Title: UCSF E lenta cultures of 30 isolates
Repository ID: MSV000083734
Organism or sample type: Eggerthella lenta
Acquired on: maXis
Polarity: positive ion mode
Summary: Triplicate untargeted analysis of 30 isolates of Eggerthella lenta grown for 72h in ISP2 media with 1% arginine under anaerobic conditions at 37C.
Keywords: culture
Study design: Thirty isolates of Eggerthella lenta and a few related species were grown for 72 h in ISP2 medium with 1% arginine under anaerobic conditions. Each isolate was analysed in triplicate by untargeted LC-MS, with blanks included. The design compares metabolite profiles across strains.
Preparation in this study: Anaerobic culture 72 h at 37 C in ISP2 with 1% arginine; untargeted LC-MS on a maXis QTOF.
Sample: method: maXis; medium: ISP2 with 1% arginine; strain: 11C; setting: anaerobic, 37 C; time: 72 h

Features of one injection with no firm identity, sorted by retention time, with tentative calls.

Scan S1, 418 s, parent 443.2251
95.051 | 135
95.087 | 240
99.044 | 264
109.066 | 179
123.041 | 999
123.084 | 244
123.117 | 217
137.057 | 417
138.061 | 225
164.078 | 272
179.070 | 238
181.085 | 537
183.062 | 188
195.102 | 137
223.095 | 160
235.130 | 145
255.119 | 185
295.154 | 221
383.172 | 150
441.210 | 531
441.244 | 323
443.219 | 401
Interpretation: Low-mass fragments fit 123.117 C9H15+, 109.066 C7H9O+.

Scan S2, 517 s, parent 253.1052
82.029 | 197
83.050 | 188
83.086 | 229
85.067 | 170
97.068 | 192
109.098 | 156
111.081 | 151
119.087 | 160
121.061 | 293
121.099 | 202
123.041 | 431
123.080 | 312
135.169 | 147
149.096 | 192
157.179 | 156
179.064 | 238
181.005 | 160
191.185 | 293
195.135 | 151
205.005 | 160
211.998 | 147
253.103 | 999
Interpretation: Low-mass fragments fit 111.081 C7H11O+, 83.086 C6H11+, 83.050 C5H7O+, 82.029 C4H4NO+.

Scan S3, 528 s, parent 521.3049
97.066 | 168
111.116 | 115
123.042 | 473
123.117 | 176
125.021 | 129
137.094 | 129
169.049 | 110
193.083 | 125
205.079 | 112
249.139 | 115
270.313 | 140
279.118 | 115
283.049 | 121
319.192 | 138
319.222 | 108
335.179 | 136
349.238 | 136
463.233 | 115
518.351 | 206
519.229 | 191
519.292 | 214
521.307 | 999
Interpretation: Low-mass fragments fit 123.117 C9H15+, 111.116 C8H15+.
